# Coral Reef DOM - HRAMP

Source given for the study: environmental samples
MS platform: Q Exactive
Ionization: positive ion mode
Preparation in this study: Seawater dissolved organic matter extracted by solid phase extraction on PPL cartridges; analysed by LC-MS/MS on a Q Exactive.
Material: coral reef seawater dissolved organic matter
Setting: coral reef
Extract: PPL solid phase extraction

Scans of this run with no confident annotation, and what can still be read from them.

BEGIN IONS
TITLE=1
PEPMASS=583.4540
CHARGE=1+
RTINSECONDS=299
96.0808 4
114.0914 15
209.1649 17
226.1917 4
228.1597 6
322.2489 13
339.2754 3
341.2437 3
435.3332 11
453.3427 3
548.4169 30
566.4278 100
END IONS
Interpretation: Low-mass fragments fit 114.0914 C6H12NO+.

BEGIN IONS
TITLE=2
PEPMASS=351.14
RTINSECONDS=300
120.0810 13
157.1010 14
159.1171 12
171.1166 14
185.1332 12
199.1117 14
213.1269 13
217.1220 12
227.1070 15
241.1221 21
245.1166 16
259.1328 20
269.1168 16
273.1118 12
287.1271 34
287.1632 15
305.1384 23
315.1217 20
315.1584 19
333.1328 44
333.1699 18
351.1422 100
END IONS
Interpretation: Probably not a sample metabolite as such: calcium adduct ion, CaC18H28O2Cl+. Estimated probability 0.53.

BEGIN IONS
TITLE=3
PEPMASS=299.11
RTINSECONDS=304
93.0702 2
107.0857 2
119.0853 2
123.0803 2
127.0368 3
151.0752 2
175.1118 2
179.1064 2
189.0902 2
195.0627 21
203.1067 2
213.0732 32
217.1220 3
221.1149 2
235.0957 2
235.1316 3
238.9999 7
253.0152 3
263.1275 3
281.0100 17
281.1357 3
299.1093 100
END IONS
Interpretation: Low-mass fragments fit 119.0853 C9H11+, 107.0857 C8H11+.

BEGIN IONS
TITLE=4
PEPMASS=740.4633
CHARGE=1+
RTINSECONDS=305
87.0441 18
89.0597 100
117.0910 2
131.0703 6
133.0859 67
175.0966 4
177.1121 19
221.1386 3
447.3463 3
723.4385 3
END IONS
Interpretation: Low-mass fragments fit 133.0859 C6H13O3+, 131.0703 C6H11O3+, 89.0597 C4H9O2+, 87.0441 C4H7O2+. Often a marker: 133.0859 (polyethylene glycol unit), 89.0597 (polyethylene glycol unit); isomers are possible.

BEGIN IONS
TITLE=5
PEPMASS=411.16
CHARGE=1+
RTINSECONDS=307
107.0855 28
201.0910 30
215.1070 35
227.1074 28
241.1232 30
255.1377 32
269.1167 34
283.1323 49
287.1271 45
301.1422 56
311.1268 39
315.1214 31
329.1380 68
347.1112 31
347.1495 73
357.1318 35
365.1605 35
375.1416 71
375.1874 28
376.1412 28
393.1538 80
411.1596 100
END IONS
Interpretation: Reads as metal adduct ion. Estimated probability 0.66.

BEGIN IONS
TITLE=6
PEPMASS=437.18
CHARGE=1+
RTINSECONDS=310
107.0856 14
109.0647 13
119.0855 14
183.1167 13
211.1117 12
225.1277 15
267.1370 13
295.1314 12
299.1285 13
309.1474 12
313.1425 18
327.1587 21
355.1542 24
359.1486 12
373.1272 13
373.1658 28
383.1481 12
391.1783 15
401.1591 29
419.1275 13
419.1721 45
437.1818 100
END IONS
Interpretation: Low-mass fragments fit 119.0855 C9H11+, 109.0647 C7H9O+, 107.0856 C8H11+.

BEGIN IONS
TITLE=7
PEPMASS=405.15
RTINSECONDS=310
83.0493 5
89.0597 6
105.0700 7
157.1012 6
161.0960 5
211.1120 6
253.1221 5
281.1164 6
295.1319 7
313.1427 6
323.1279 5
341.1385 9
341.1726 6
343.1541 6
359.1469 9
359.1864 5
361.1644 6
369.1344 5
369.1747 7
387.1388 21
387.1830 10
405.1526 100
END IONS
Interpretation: Reads as metal adduct ion. Estimated probability 0.74.

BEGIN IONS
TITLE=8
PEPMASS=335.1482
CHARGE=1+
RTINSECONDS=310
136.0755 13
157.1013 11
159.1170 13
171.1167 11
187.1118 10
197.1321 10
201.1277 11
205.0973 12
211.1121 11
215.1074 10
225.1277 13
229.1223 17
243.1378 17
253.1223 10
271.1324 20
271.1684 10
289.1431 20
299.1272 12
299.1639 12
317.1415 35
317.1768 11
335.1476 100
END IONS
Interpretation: Low-mass fragments fit 171.1167 C13H15+, 159.1170 C12H15+, 157.1013 C12H13+, 136.0755 C8H10NO+. Often a marker: 136.0755 (tyrosine immonium); isomers are possible.

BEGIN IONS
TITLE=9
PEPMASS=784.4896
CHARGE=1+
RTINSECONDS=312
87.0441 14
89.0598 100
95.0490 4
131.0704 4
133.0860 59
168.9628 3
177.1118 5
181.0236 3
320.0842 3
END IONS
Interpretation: Low-mass fragments fit 133.0860 C6H13O3+, 89.0598 C4H9O2+, 87.0441 C4H7O2+. Often a marker: 133.0860 (polyethylene glycol unit), 89.0598 (polyethylene glycol unit); isomers are possible. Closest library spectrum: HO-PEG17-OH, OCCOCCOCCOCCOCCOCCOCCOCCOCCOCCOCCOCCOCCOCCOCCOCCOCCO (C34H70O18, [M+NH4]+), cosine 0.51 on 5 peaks; too weak to name it.

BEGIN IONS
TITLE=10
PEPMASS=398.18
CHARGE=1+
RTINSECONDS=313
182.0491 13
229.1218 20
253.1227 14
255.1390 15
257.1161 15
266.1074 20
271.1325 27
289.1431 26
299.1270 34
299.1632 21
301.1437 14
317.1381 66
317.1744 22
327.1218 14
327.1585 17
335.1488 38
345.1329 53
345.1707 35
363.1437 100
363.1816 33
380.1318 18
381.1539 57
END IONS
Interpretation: Not annotated.

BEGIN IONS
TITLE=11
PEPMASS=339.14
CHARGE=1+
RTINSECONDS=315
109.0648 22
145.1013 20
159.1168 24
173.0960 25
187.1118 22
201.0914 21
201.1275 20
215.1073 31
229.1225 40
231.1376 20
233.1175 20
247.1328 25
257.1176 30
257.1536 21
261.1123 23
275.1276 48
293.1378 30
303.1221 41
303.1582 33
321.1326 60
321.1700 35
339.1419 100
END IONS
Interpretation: Probably not a sample metabolite as such: calcium adduct ion, CaC17H28O2Cl+. Estimated probability 0.60.

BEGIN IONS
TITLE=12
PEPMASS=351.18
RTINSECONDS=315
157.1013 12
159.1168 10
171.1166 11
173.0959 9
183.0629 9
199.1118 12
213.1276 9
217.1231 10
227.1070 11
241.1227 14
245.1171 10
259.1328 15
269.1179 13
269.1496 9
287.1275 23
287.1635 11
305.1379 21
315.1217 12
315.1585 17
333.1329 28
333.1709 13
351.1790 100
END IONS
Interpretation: Low-mass fragments fit 171.1166 C13H15+, 159.1168 C12H15+, 157.1013 C12H13+.

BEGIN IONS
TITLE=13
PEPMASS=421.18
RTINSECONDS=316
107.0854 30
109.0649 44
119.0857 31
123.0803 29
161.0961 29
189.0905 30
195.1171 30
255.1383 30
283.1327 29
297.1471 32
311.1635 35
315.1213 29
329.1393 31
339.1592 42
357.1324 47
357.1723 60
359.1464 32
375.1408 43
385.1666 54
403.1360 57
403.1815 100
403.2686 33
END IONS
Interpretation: Low-mass fragments fit 123.0803 C8H11O+, 119.0857 C9H11+, 109.0649 C7H9O+, 107.0854 C8H11+.

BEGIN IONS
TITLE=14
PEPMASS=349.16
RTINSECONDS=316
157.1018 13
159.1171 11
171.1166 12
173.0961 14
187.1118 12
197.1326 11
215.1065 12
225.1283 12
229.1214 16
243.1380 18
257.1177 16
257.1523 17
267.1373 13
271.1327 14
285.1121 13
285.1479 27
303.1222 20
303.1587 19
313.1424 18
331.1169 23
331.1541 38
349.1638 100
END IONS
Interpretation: Low-mass fragments fit 171.1166 C13H15+, 159.1171 C12H15+, 157.1018 C12H13+.

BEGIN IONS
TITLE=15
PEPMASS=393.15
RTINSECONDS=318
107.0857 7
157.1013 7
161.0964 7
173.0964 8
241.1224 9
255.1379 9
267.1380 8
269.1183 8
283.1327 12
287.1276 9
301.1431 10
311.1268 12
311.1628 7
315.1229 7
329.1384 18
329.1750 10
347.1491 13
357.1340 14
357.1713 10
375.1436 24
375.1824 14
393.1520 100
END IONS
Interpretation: Probably not a sample metabolite as such: calcium adduct ion, CaC15H31NO6S+. Estimated probability 0.64.

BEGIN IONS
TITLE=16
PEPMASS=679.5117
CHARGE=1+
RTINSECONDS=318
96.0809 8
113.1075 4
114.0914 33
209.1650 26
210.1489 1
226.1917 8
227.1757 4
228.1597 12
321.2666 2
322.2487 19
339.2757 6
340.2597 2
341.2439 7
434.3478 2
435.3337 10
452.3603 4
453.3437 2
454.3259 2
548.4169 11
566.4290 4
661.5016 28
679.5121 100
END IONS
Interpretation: Low-mass fragments fit 114.0914 C6H12NO+, 113.1075 C6H13N2+, 96.0809 C6H10N+.

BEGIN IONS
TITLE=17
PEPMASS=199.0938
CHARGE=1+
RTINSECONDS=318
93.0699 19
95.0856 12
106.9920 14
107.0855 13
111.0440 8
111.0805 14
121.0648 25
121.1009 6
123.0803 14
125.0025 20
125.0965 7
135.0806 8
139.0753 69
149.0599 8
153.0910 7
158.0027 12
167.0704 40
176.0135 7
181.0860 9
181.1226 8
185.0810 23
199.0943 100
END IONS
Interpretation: Unassigned.

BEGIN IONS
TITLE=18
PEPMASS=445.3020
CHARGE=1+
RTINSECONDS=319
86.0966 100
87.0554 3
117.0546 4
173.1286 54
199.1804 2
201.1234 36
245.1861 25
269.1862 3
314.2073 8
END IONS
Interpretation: Low-mass fragments fit 173.1286 C8H17N2O2+, 86.0966 C5H12N+. Often a marker: 86.0966 (leucine or isoleucine immonium); isomers are possible.

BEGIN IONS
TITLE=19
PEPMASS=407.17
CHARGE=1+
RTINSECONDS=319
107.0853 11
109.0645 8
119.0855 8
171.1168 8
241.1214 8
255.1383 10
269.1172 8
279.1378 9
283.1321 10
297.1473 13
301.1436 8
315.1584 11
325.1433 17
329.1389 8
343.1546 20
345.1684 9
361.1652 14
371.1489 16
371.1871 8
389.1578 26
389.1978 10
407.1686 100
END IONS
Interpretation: Low-mass fragments fit 171.1168 C13H15+, 119.0855 C9H11+, 109.0645 C7H9O+, 107.0853 C8H11+.

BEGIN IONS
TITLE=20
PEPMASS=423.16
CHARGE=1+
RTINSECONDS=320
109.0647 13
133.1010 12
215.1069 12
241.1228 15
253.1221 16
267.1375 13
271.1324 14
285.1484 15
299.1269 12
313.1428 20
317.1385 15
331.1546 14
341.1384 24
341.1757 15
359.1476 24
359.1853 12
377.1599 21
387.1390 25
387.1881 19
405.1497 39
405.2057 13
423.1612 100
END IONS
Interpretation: Reads as metal adduct ion. Estimated probability 0.60.

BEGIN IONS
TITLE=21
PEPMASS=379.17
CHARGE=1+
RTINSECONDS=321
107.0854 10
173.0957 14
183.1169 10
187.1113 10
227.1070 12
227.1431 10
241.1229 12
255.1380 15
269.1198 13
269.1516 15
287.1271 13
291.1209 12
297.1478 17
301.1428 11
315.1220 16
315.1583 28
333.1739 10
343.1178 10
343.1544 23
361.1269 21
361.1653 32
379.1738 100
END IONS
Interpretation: Probably not a sample metabolite as such: calcium adduct ion, CaC15H33NO5S+. Estimated probability 0.60.

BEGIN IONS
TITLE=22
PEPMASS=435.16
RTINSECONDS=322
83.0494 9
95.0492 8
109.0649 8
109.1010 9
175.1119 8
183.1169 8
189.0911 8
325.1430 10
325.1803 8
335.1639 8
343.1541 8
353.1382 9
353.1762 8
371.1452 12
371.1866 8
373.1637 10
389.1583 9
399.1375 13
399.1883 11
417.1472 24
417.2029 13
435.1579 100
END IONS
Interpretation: Low-mass fragments fit 109.1010 C8H13+, 109.0649 C7H9O+, 95.0492 C6H7O+, 83.0494 C5H7O+.
